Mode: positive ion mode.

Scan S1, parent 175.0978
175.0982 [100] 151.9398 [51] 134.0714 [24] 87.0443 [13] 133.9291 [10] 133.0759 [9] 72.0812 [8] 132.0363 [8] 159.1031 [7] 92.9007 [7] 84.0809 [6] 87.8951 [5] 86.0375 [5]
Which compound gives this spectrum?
Best ion formula, uncertain: C9H11N4+. A better scan would help confirm this. Retention 2.4 min.

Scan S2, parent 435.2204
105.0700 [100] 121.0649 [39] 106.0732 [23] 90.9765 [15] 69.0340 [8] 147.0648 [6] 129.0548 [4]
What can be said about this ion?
Formula: undetermined. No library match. Retention 2.4 min.

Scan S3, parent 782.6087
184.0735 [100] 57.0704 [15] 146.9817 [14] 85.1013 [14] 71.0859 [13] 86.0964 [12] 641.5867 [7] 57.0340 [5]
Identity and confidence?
Formula: undetermined. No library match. Retention 2.7 min.

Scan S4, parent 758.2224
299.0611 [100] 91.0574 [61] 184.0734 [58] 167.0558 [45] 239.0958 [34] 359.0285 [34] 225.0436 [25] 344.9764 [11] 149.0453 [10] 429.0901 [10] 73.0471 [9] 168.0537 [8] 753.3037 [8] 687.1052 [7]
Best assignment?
Likely siloxane background ion. (p = 0.95). Retention 3.0 min.

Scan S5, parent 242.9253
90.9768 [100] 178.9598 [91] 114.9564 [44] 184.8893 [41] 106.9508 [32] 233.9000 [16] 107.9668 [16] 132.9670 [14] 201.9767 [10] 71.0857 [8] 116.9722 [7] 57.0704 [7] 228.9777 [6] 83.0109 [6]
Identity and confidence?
Likely inorganic or metal-containing ion. (p = 0.80). Retention 5.9 min.

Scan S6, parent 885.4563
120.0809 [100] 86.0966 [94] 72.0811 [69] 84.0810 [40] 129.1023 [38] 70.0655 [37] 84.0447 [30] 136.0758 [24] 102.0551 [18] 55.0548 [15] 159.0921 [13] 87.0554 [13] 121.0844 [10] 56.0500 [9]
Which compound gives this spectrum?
Formula: undetermined. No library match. Retention 2.2 min.

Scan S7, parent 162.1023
162.1024 [100][C9H12N3+ (precursor)] 120.0556 [12][C6H6N3+ loss of C3H6] 93.0698 [9][C7H9+ loss of C2H3N3] 121.0647 [9] 88.0395 [9] 122.0710 [5][C6H8N3+ loss of C3H4] 116.9724 [5] 135.0917 [4][C8H11N2+ loss of HCN] 134.0711 [3][C7H8N3+ loss of C2H4] 139.9826 [3] 84.9599 [3] 84.0446 [3] 122.0604 [3] 117.9803 [2]
Which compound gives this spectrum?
C9H12N3+; most likely C9H11N3 as [M+H]+. No structure assigned. (p = 0.84). Retention 2.3 min.

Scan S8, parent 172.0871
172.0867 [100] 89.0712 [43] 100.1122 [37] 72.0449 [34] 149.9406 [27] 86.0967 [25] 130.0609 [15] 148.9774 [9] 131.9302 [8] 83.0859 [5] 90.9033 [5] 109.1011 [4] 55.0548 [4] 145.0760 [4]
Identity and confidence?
Formula: undetermined. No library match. Retention 2.5 min.

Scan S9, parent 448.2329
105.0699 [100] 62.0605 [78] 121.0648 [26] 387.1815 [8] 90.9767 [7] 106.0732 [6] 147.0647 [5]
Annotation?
Formula: undetermined. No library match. Retention 2.4 min.

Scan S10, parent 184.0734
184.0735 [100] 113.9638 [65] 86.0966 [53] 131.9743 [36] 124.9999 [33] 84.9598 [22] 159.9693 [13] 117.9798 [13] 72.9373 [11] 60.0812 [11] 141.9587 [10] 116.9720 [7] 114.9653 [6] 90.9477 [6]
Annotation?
The ion is C5H15NO4P+. Retention 0.3 min.

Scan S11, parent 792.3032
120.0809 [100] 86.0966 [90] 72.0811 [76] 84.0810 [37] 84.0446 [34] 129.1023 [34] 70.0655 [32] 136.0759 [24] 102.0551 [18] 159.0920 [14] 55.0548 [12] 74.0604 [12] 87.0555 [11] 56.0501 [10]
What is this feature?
Formula: undetermined. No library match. Retention 2.1 min.

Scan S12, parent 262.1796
262.1807 [100][C16H24NO2+ (precursor)] 58.0656 [25][C3H8N+] 57.0706 [8][C4H9+] 73.9091 [5] 60.0285 [5] 50.9638 [4] 74.1055 [4]
Annotation?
The ion is C16H24NO2+. (p = 0.91). Retention 2.6 min.
Possible structures for C16H25NO3 [M+H-H2O]+ (probability): Axomadol, COc1cccc(C2(O)CC(O)CCC2CN(C)C)c1 0.30 | not listed 0.70

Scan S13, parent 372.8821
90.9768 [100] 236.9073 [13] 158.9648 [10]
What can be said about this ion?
Likely inorganic or metal-containing ion. (p = 0.80). Retention 2.5 min.

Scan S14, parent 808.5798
184.0736 [100] 146.9820 [61][C2H5NaO4P+] 86.0965 [33][C5H12N+] 625.5165 [13] 85.1013 [9][C6H13+] 71.0859 [9][C5H11+] 81.0701 [5][C6H9+] 57.0703 [5][C4H9+] 95.0856 [4][C7H11+]
Best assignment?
Best ion formula, uncertain: C44H84NNaO8P+. (p = 0.52). Retention 2.6 min.

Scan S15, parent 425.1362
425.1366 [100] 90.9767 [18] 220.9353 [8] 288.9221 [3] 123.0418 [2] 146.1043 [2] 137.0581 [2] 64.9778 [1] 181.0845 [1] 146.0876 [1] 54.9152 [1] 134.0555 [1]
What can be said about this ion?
The ion is C22H26KO6+. This ion alone may not settle the call. Retention 2.3 min.

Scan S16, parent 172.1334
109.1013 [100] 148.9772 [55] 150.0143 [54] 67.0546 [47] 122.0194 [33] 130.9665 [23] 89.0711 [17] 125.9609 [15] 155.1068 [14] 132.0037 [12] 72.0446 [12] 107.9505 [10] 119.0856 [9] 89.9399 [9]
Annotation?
Mass differences fit NH3 to 155.1068. Formula: undetermined. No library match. Retention 2.0 min.

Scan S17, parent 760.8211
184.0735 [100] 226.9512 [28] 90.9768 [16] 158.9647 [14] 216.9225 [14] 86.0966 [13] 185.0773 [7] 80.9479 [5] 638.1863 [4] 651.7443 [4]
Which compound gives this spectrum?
Reads as salt cluster ion (C10H10O20ClNa12+). (p = 0.61). Retention 5.9 min.

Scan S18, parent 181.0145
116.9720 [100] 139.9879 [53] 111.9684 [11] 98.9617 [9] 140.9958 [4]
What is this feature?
Likely inorganic or metal-containing ion. (p = 0.80). Retention 3.0 min.

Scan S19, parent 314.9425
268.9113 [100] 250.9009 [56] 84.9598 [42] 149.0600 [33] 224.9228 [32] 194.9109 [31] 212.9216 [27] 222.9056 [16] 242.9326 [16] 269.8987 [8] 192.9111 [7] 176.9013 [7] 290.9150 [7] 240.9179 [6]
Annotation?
Likely inorganic or metal-containing ion. (p = 0.80). Retention 6.1 min.

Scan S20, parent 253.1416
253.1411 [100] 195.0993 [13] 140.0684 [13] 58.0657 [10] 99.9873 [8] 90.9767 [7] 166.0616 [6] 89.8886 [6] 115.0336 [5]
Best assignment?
Best ion formula, uncertain: C12H22NaO4+. A better scan would help confirm this. Retention 2.0 min.

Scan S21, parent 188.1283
170.1177 [100][C9H16NO2+ loss of H2O] 125.0962 [38][C8H13O+ loss of CH5NO2] 107.0856 [31][C8H11+ loss of CH7NO3] 97.1013 [28][C7H13+ loss of C2H5NO3] 135.0804 [26][C9H11O+ loss of 2 H2O + NH3] 153.0911 [21][C9H13O2+ loss of H2O + NH3] 142.1228 [19][C8H16NO+ loss of CH2O2] 83.0857 [16][C6H11+ loss of C3H7NO3] 124.1122 [13][C8H14N+ loss of CH2O2 + H2O] 152.1071 [8][C9H14NO+ loss of 2 H2O] 79.0544 [8][C6H7+ loss of C3H11NO3] 55.0547 [7][C4H7+ loss of C5H11NO3] 67.0545 [6][C5H7+ loss of C4H11NO3] 93.0703 [5][C7H9+ loss of C2H9NO3]
Best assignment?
[M+H]+ of C9H17NO3; best candidate, uncertain: 9-amino-9-oxononanoic acid, NC(=O)CCCCCCCC(=O)O. Class: Fatty Acyls. (p = 0.53). Retention 1.9 min.
Possible structures for C9H17NO3 [M+H]+ (probability): 9-amino-9-oxononanoic acid, NC(=O)CCCCCCCC(=O)O 0.53 | 8-amino-7-oxononanoic acid, CC(N)C(=O)CCCCCC(=O)O 0.07 | 8-amino-2-methyl-8-oxooctanoic acid, CC(CCCCCC(N)=O)C(=O)O 0.05 | not listed 0.35

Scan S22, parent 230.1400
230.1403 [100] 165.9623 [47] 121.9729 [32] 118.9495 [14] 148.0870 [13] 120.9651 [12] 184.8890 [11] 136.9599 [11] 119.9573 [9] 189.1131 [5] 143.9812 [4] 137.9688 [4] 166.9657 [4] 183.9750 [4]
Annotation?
Best ion formula, uncertain: C12H16N5+. This spectrum alone may not be enough to confirm it. Much of the strong signal is not assigned to this ion. Retention 6.1 min.

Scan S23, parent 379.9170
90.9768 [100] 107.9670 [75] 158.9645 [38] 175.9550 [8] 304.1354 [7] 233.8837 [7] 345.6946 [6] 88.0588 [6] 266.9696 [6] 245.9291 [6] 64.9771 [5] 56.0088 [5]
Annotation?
Likely inorganic or metal-containing ion. (p = 0.80). Retention 5.2 min.

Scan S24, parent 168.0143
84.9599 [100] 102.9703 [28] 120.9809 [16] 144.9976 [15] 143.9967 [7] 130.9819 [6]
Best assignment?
Likely inorganic or metal-containing ion. (p = 0.80). Retention 0.3 min.

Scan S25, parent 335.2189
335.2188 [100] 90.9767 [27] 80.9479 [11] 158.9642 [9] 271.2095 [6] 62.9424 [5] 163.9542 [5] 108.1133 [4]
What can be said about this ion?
Best ion formula, uncertain: C18H32NaO4+. A better scan would help confirm this. Retention 2.4 min.

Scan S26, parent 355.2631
355.2641 [100][C24H35O2+ (precursor)] 308.8998 [14] 147.1168 [12][C11H15+] 159.1173 [11][C12H15+ loss of C12H20O2] 213.1641 [11][C16H21+ loss of C8H14O2] 145.1014 [10][C11H13+] 107.0856 [9][C8H11+] 119.0858 [9][C9H11+] 105.0701 [8][C8H9+] 133.1015 [8][C10H13+] 199.1482 [5][C15H19+ loss of C9H16O2] 81.0700 [5][C6H9+] 93.0699 [4][C7H9+] 241.1952 [4][C18H25+ loss of C6H10O2]
What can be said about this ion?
The ion is C24H35O2+. Class: Steroids and steroid derivatives. (p = 0.99). Retention 2.3 min.

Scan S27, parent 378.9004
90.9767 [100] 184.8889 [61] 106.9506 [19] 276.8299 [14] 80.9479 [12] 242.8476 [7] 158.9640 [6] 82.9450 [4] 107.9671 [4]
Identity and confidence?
Likely inorganic or metal-containing ion. (p = 0.80). Retention 5.9 min.

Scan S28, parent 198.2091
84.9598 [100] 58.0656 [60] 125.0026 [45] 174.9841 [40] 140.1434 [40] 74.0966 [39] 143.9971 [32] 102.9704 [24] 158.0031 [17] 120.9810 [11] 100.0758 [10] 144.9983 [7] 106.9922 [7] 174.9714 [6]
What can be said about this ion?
Formula: undetermined. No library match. Retention 0.3 min.

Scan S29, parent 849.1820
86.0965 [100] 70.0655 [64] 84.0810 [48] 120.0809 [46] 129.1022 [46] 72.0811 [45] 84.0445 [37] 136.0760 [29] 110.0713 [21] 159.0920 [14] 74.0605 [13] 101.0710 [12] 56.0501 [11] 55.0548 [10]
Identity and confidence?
Formula: undetermined. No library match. Retention 2.2 min.

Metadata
Sample metadata: a blank or control run
